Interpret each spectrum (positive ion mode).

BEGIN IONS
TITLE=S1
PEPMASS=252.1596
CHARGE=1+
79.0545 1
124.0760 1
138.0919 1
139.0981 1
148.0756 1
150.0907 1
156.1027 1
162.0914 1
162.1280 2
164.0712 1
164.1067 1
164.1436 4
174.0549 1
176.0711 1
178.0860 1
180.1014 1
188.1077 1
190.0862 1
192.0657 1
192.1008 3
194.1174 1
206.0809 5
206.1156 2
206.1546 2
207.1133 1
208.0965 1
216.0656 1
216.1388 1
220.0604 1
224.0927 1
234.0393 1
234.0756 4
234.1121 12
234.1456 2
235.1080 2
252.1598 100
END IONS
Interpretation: Tentative composition C14H22NO3+. Retention time: 119 s.

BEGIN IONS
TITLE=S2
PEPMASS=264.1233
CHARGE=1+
142.0861 1 C7H12NO2+
146.0967 1 C10H12N+
160.1121 3 C11H14N+
172.0758 1 C11H10NO+ loss of C3H8O3
172.1120 1 C12H14N+ loss of C2H4O4
174.0911 1 C11H12NO+ loss of C3H6O3
174.1283 1 C12H16N+ loss of C2H2O4
176.0698 1 C10H10NO2+ loss of C4H8O2
187.0997 1
190.0867 1 C11H12NO2+ loss of C3H6O2
200.1071 1 C13H14NO+ loss of CH2O2 + H2O
202.1235 1 C13H16NO+ loss of CH2O3
204.1026 1 C12H14NO2+ loss of C2H4O2
206.1185 1 C12H16NO2+ loss of C2H2O2
218.0824 1
218.1172 4 C13H16NO2+ loss of CH2O2
218.1533 1
219.1138 1
220.1339 1 C13H18NO2+ loss of CO2
222.1123 2 C12H16NO3+ loss of C2H2O
228.1029 1 C14H14NO2+ loss of 2 H2O
231.1129 1
236.1266 1
246.0762 1
246.1127 10 C14H16NO3+ loss of H2O
246.1361 1
246.1508 1
247.1078 1
264.1237 100 precursor
END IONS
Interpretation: Likely formula C14H17NO4 ([M+H]+, ion C14H18NO4+). Confidence 0.88. Retention time: 119 s.

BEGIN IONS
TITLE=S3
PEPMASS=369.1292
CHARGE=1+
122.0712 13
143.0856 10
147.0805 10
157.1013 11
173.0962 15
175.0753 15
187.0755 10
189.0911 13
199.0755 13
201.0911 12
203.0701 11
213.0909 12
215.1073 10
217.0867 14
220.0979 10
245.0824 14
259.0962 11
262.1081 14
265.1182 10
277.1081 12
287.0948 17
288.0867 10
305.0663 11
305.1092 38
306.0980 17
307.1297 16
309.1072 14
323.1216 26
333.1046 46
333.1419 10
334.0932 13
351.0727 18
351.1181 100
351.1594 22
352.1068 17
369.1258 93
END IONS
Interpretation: Precursor loses H2O to 351.1181, H2O + NH3 to 334.0932, C2H4O2 to 309.1072. Low-mass fragments fit 157.1013 C12H13+, 143.0856 C11H11+, 122.0712 C6H8N3+. Retention time: 123 s.

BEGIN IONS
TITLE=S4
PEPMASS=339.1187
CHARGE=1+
110.0601 11 C6H8NO+
124.0758 9 C7H10NO+
147.0804 9 C10H11O+
159.0807 9 C11H11O+
161.0601 10 C10H9O2+
164.0707 8 C9H10NO2+
168.0656 8 C8H10NO3+
175.0759 9 C11H11O2+
177.0905 10 C11H13O2+
187.0752 13 C12H11O2+
188.1070 10 C12H14NO+
201.0912 11 C13H13O2+
204.1018 10 C12H14NO2+
218.0819 9 C12H12NO3+
229.0846 15
232.0970 13 C13H14NO3+
248.0920 8 C13H14NO4+ loss of C2H5NO3
257.0818 9
259.1086 8 C14H15N2O3+ loss of CH4O4
261.0871 9 C13H13N2O4+ loss of C2H6O3
265.1179 9 C13H17N2O4+ loss of C2H2O3
275.0984 20
276.0876 18 C14H14NO5+ loss of CH5NO2
277.1183 13 C14H17N2O4+ loss of CH2O3
279.0977 17 C13H15N2O5+ loss of C2H4O2
279.1349 10
293.1117 34
293.1508 9
303.0942 29
304.0815 14 C15H14NO6+ loss of H2O + NH3
304.1192 9
321.1079 85 C15H17N2O6+ loss of H2O
321.1451 52
322.0928 17 C15H16NO7+ loss of NH3
322.1348 13
339.1174 100 precursor
END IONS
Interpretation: Likely formula C15H18N2O7 ([M+H]+, ion C15H19N2O7+). Confidence 0.86. Retention time: 123 s.

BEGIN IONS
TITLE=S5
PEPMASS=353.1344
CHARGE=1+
124.0760 7 C7H10NO+
138.0558 5 C7H8NO2+
152.0708 5 C8H10NO2+
159.0805 5 C11H11O+
171.0806 5 C12H11O+
187.0759 6 C12H11O2+
189.0915 8 C12H13O2+
201.0916 7 C13H13O2+
203.0700 5 C12H11O3+
215.0706 5 C13H11O3+
217.0857 5 C13H13O3+
219.1016 5 C13H15O3+
225.0910 5 C15H13O2+
229.0861 5 C14H13O3+
241.0722 6
243.1029 6
244.0977 5 C14H14NO3+
263.1029 5 C13H15N2O4+ loss of C3H6O3
271.1013 8
273.1229 6 C15H17N2O3+ loss of CH4O4
275.1015 5
289.0736 5
289.1144 15
290.1030 7 C15H16NO5+ loss of CH5NO2
291.1325 7
293.1137 8 C14H17N2O5+ loss of C2H4O2
307.0870 10
307.1274 16
309.1455 5 C15H21N2O5+ loss of CO2
317.1106 14
318.0990 6
335.0828 11
335.1235 53 C16H19N2O6+ loss of H2O
335.1613 9
336.1081 14 C16H18NO7+ loss of NH3
353.1342 100 precursor
END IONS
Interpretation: Tentative composition C16H21N2O7+. Confidence 0.60. Retention time: 123 s.

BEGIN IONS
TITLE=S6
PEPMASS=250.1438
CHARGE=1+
86.0599 1 C4H8NO+
98.0602 1 C5H8NO+
110.0606 1 C6H8NO+
113.0595 1 C6H9O2+
119.0858 1 C9H11+
120.0810 1 C8H10N+
122.0961 1 C8H12N+
126.0552 1 C6H8NO2+
140.0708 1 C7H10NO2+
141.0546 1 C7H9O3+
146.0964 1 C10H12N+
160.1119 1 C11H14N+ loss of C3H6O3
162.0916 1 C10H12NO+ loss of C4H8O2
176.1073 2 C11H14NO+ loss of C3H6O2
177.1156 1 C11H15NO+•
178.0853 1 C10H12NO2+ loss of C4H8O
186.0913 1 C12H12NO+ loss of C2H8O2
186.1278 1 C13H16N+ loss of CH2O2 + H2O
188.1066 1 C12H14NO+ loss of C2H6O2
190.0491 1
190.0870 2 C11H12NO2+ loss of C3H8O
190.1227 3 C12H16NO+ loss of C2H4O2
194.0820 1 C10H12NO3+ loss of C4H8
204.1015 3 C12H14NO2+ loss of C2H6O
204.1389 1 C13H18NO+ loss of CH2O2
205.0585 1
205.0968 1
205.1340 1
206.1171 2 C12H16NO2+ loss of C2H4O
214.1227 1 C14H16NO+ loss of 2 H2O
222.1131 1 C12H16NO3+ loss of C2H4
232.0610 1
232.0966 7
232.1325 5 C14H18NO2+ loss of H2O
232.1692 1
250.1445 100 precursor
END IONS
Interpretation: Ion formula C14H20NO3+; adduct and structure open. Confidence 0.99. Retention time: 124 s.

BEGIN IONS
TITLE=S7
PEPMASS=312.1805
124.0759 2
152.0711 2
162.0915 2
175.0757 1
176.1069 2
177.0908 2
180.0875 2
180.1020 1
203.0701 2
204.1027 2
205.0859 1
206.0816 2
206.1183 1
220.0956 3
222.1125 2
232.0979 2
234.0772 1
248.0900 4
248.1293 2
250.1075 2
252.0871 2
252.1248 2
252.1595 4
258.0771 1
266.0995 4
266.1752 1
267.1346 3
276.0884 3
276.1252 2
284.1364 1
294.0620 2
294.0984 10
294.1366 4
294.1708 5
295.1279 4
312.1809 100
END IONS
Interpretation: Tentative composition C16H26NO5+. Retention time: 125 s.

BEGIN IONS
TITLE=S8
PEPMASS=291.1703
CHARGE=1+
273.0870 9
273.1248 9
273.1599 100 C16H21N2O2+ loss of H2O
291.1717 95 precursor
END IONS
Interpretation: [M+H]+ of C16H22N2O3; a weak lead is Procaterol, CCC(NC(C)C)C(O)c1ccc(O)c2nc(O)ccc12 or something close to it. Confidence 0.60. Retention time: 126 s.
Ranked candidates for C16H22N2O3 [M+H]+: Procaterol, CCC(NC(C)C)C(O)c1ccc(O)c2nc(O)ccc12 (0.38); CC1CC23NC4CCN2C(=O)CCC32C(CC(=O)C42)C1O (in silico) (0.03); not listed (0.59)

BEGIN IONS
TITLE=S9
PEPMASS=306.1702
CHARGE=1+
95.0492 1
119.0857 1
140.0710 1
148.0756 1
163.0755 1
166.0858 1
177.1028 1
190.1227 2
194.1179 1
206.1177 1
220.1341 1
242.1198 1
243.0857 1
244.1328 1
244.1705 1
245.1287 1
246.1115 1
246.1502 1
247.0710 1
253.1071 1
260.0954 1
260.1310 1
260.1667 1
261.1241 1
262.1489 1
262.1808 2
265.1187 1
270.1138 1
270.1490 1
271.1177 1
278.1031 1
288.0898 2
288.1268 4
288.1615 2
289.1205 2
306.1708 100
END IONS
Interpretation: Tentative composition C17H24NO4+. Retention time: 127 s.

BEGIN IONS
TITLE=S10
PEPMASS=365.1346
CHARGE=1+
158.0841 10 C10H10N2+•
159.0807 7 C11H11O+
173.0972 5
174.1128 4 C8H16NO3+
183.0831 4
185.0964 5 C13H13O+
201.0903 7 C13H13O2+
203.1070 4 C13H15O2+
211.1115 4 C15H15O+
213.0911 5 C14H13O2+
229.0855 5 C14H13O3+
230.1181 4 C14H16NO2+
241.0872 5
255.1011 4 C16H15O3+
258.1130 4 C15H16NO3+
273.0764 5 C15H13O5+ loss of C2H8N2O2
273.1169 5
275.1387 5 C15H19N2O3+ loss of C2H2O4
287.1047 4
291.0912 4
301.0748 4
301.1143 11
303.0920 5
303.1340 8 C16H19N2O4+ loss of CH2O3
305.1124 7 C15H17N2O5+ loss of C2H4O2
319.0873 7
319.1275 17
320.1125 6 C16H18NO6+ loss of CH3NO
321.1054 4
321.1446 6 C16H21N2O5+ loss of CO2
329.1108 12
347.0823 10
347.1233 41 C17H19N2O6+ loss of H2O
347.1610 11
348.1530 4
365.1331 100 precursor
END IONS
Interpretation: Tentative composition C17H21N2O7+. Confidence 0.67. Retention time: 131 s.

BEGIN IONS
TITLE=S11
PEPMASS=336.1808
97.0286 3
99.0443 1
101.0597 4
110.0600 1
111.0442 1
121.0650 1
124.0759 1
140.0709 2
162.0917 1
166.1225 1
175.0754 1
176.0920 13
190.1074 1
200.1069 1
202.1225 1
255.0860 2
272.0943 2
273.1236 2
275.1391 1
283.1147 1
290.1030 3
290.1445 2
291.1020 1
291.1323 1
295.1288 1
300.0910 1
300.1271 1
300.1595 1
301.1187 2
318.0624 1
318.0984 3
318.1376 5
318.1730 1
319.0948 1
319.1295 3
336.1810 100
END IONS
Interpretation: Tentative composition C18H26NO5+. A better scan would help confirm this. Retention time: 132 s.

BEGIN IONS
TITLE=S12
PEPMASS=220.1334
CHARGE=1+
84.0809 1 C5H10N+
110.0599 1 C6H8NO+
146.0603 1 C9H8NO+ loss of C4H10O
146.0960 1 C10H12N+ loss of C3H6O2
160.1120 1 C11H14N+ loss of C2H4O2
164.0710 1 C9H10NO2+ loss of C4H8
174.0662 1
174.0912 1 C11H12NO+ loss of C2H6O
174.1276 2 C12H16N+ loss of CH2O2
175.0858 1
176.1066 1 C11H14NO+ loss of C2H4O
178.0859 1 C10H12NO2+ loss of C3H6
192.0771 1
192.1018 1 C11H14NO2+ loss of C2H4
192.1384 1 C12H18NO+ loss of CO
202.0628 1
202.0859 1
202.1223 2 C13H16NO+ loss of H2O
205.1095 1 C12H15NO2+•
220.1332 100 precursor
END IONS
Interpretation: Likely formula C13H17NO2 ([M+H]+, ion C13H18NO2+). Confidence 0.72. Retention time: 134 s.

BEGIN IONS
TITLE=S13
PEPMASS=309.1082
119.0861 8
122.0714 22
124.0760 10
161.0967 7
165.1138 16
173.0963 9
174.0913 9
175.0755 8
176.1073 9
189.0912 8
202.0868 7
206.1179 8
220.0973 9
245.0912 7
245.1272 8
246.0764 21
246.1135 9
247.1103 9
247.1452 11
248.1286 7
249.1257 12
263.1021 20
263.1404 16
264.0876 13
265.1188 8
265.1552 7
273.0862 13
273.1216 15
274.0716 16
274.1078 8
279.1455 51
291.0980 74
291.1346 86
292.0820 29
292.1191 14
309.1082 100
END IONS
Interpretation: Ion formula C14H17N2O6+; adduct and structure open. A better scan would help confirm this. Retention time: 135 s.

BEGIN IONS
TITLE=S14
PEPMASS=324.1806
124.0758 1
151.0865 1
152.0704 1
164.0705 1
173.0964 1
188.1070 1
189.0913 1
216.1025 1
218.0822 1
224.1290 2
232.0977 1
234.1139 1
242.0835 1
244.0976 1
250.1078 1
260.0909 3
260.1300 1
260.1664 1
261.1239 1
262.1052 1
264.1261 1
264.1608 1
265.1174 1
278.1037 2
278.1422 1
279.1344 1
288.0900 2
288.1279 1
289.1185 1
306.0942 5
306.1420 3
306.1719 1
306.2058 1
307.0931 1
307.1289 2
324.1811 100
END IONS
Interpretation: Tentative composition C17H26NO5+. A better scan would help confirm this. Retention time: 138 s.

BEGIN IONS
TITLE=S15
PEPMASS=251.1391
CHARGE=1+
95.0491 1 C6H7O+
105.0701 2 C8H9+
107.0857 2 C8H11+
110.0603 2 C6H8NO+
131.0854 1 C10H11+
135.0806 2 C9H11O+
138.0552 3 C7H8NO2+
151.0864 4 C8H11N2O+
159.0807 2 C11H11O+ loss of C2H8N2O2
161.0958 1 C11H13O+ loss of C2H6N2O2
161.1077 1 C10H13N2+ loss of C3H6O3
162.0913 2 C10H12NO+ loss of C3H7NO2
163.0753 2 C10H11O2+ loss of C3H8N2O
163.1118 2 C11H15O+ loss of C2H4N2O2
177.0906 1 C11H13O2+ loss of C2H6N2O
178.0862 1 C10H12NO2+ loss of C3H7NO
188.1075 2 C12H14NO+ loss of CH5NO2
189.0663 2 C10H9N2O2+ loss of C3H10O
189.1025 2 C11H13N2O+ loss of C2H6O2
189.1388 4 C12H17N2+ loss of CH2O3
190.0864 4 C11H12NO2+ loss of C2H7NO
190.1232 2 C12H16NO+ loss of CH3NO2
191.0823 2 C10H11N2O2+ loss of C3H8O
192.1024 2 C11H14NO2+ loss of C2H5NO
205.0985 5
205.1337 3 C12H17N2O+ loss of CH2O2
206.0813 2 C11H12NO3+ loss of C2H7N
206.1183 2 C12H16NO2+ loss of CH3NO
207.0759 2 C10H11N2O3+ loss of C3H8
207.1136 2 C11H15N2O2+ loss of C2H4O
215.1185 2 C13H15N2O+ loss of 2 H2O
233.0927 19
233.1292 16 C13H17N2O2+ loss of H2O
234.0768 2
234.1110 3
251.1403 100 precursor
END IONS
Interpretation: Ion formula C13H19N2O3+; adduct and structure open. Confidence 0.99. Retention time: 138 s.

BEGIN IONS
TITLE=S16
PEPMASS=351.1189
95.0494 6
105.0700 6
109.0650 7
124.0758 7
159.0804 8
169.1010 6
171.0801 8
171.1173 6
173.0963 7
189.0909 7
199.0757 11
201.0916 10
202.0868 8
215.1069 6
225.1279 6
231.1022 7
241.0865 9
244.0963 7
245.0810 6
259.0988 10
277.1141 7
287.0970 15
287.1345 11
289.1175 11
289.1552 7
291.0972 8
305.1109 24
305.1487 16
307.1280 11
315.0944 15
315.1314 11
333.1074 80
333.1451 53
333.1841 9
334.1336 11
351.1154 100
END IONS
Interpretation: Tentative composition C16H19N2O7+. This ion alone may not settle the call. Retention time: 138 s.

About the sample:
Source given for the study: environmental samples
MS platform: Q Exactive
Sample: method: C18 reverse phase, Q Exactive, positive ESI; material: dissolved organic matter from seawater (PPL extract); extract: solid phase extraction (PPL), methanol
Project: Lab ETNP 2017 and 2018
